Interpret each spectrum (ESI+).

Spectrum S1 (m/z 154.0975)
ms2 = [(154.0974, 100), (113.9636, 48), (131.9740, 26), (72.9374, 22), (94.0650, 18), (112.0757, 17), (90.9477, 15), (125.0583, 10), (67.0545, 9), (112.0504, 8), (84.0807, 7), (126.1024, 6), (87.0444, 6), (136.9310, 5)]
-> Likely formula C7H11N3O ([M+H]+, ion C7H12N3O+). tR 1.1 min.

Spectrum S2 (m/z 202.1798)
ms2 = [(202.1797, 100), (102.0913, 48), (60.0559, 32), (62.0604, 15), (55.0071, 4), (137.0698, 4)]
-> Likely 4-Hydroxy-1-(2-hydroxyethyl)-2,2,6,6-tetramethylpiperidine, CC1(C)CC(O)CC(C)(C)N1CCO (C11H23NO2, [M+H]+). tR 1.1 min.
Peak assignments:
m/z 62.0604 C2H8NO+
m/z 102.0913 C5H12NO+
m/z 202.1797 C11H24NO2+ (precursor)
Ranked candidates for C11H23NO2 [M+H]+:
4-Hydroxy-1-(2-hydroxyethyl)-2,2,6,6-tetramethylpiperidine, CC1(C)CC(O)CC(C)(C)N1CCO, p=75%
1-(methoxymethyl)-2,2,6,6-tetramethylpiperidin-4-ol, COCN1C(C)(C)CC(O)CC1(C)C, p=4%
something else, p=21%

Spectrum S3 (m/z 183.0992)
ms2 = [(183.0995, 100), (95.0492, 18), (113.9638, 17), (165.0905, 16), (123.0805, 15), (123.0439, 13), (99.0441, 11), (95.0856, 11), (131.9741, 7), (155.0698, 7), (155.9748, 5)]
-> Tentative composition C8H16NaO3+. This ion alone may not settle the call. tR 1.1 min.

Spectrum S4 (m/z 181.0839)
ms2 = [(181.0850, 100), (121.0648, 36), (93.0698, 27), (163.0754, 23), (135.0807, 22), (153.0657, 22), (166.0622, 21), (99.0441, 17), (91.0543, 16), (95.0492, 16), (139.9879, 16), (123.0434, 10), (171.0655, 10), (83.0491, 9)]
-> By mass alone: 153.0657 C7H9N2O2+, 99.0441 C5H7O2+, 93.0698 C7H9+, 83.0491 C5H7O+. tR 1.1 min.

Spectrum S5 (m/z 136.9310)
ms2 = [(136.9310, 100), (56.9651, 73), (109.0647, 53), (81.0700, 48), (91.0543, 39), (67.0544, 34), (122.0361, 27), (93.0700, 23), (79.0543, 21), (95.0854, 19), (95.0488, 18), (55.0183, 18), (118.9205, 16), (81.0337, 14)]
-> Precursor loses H2O to 118.9205, HPO3 to 56.9651. tR 1.2 min.

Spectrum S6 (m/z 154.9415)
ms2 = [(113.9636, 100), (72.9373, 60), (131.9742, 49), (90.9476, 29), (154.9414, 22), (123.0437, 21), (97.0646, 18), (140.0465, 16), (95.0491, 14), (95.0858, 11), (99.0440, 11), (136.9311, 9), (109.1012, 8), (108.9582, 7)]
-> Reads as inorganic or metal-containing ion. This scan alone may not settle the call. tR 1.2 min.

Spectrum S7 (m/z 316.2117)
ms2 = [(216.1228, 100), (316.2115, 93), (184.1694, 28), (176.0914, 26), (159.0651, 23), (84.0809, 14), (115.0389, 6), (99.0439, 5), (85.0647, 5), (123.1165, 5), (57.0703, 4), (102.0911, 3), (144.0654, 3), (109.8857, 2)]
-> [M+H]+ of C16H29NO5; best candidate, uncertain: COC(=O)CCC(=O)OCCN1C(C)(C)CC(O)CC1(C)C. tR 1.2 min.
Peak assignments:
m/z 84.0809 C5H10N+
m/z 85.0647 C5H9O+
m/z 99.0439 C5H7O2+
m/z 115.0389 C5H7O3+
m/z 123.1165 C9H15+
m/z 159.0651 C7H11O4+
m/z 176.0914 C7H14NO4+
m/z 184.1694 C11H22NO+
m/z 216.1228 C10H18NO4+
m/z 316.2115 C16H30NO5+ (precursor)
Ranked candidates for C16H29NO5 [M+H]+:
COC(=O)CCC(=O)OCCN1C(C)(C)CC(O)CC1(C)C, p=65%
C=C(CC(=O)OC)OOCCN1C(C)(C)CC(O)CC1(C)C, p=6%
COC(=O)CCC(=O)OCCN1C(C)(C)CCC(O)C1(C)C, p=3%
something else, p=26%

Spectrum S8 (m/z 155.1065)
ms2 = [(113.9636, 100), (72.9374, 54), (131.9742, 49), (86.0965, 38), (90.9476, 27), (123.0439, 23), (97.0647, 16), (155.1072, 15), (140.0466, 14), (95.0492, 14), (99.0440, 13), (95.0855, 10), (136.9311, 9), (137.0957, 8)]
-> Precursor loses C4H8 to 99.0440, C2H4O2 to 95.0855. By mass alone: 137.0957 C9H13O+, 99.0440 C5H7O2+, 97.0647 C6H9O+, 95.0855 C7H11+, 95.0492 C6H7O+, 86.0965 C5H12N+. Possible markers: 86.0965 (leucine or isoleucine immonium). tR 1.2 min.

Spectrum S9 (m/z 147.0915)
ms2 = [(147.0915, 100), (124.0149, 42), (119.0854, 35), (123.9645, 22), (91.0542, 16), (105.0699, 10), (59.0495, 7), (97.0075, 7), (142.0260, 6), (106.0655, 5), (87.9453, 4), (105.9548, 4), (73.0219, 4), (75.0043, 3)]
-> Tentative composition C9H11N2+. This ion alone may not settle the call. tR 1.2 min.

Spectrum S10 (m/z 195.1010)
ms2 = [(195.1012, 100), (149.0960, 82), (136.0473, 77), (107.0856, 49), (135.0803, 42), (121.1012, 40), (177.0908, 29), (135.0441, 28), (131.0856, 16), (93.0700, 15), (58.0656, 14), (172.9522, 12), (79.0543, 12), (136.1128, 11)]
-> Likely formula C11H14O3 ([M+H]+, ion C11H15O3+). tR 1.2 min.
Peak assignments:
m/z 79.0543 C6H7+
m/z 93.0700 C7H9+
m/z 107.0856 C8H11+ loss of C3H4O3
m/z 121.1012 C9H13+ loss of C2H2O3
m/z 131.0856 C10H11+ loss of CH2O2 + H2O
m/z 135.0441 C8H7O2+ loss of C3H8O
m/z 135.0803 C9H11O+ loss of C2H4O2
m/z 149.0960 C10H13O+ loss of CH2O2
m/z 177.0908 C11H13O2+ loss of H2O
m/z 195.1012 C11H15O3+ (precursor)
Ranked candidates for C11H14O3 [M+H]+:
Galiellalactone, CC1C=C2C(=O)OC3CCC(C1)C23O, p=18%
Dehydrololiolide, (R)-, CC1(C)CC(=O)CC2(C)OC(=O)C=C12, p=6%
4a,5-dimethyl-4,5,6,7-tetrahydroisochromene-1,3-dione, CC1CCC=C2C(=O)OC(=O)CC21C, p=4%
8-methyl-2-oxatricyclo[6.3.0.01,5]undecane-3,9-dione, CC12CCC3CC(=O)OC31CCC2=O, p=3%
something else, p=69%

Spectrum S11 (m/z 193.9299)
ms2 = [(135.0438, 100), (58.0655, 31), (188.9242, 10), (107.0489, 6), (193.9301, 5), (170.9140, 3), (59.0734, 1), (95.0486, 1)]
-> No confident match or formula. tR 1.2 min.

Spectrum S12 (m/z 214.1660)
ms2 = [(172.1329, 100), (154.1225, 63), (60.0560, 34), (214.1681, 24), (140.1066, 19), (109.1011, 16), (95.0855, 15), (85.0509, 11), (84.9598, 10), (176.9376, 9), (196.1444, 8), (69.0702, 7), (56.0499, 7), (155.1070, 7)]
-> Tentative composition C9H20N5O+. tR 1.3 min.

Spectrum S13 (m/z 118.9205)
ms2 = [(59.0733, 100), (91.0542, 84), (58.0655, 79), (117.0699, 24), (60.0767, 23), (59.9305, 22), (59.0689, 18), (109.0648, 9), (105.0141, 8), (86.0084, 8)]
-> No annotation. tR 1.3 min.

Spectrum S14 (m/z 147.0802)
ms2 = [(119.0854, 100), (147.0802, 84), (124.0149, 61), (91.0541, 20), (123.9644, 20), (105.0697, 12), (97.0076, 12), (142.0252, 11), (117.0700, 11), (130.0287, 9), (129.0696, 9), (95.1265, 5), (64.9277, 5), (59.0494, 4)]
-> Composition C10H11O+; not identified further. This scan alone may not settle the call. tR 1.3 min.
Peak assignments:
m/z 91.0541 C7H7+ loss of C3H4O
m/z 105.0697 C8H9+ loss of C2H2O
m/z 117.0700 C9H9+ loss of CH2O
m/z 119.0854 C9H11+ loss of CO
m/z 129.0696 C10H9+ loss of H2O
m/z 147.0802 C10H11O+ (precursor)
Ranked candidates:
4-phenylbutyric acid, O=C(O)CCCc1ccccc1 as [M+H-H2O]+, p=30%
1-Tetralone, O=C1CCCc2ccccc21 as [M+H]+, p=5%
something else, p=65%

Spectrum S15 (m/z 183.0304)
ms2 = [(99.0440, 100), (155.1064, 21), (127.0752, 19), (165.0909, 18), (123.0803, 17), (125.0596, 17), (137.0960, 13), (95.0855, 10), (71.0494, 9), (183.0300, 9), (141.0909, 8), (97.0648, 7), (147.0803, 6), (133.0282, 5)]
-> Unassigned. tR 1.4 min.

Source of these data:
Source given for the study: environmental samples
Mass spectrometer: Q Exactive
Method: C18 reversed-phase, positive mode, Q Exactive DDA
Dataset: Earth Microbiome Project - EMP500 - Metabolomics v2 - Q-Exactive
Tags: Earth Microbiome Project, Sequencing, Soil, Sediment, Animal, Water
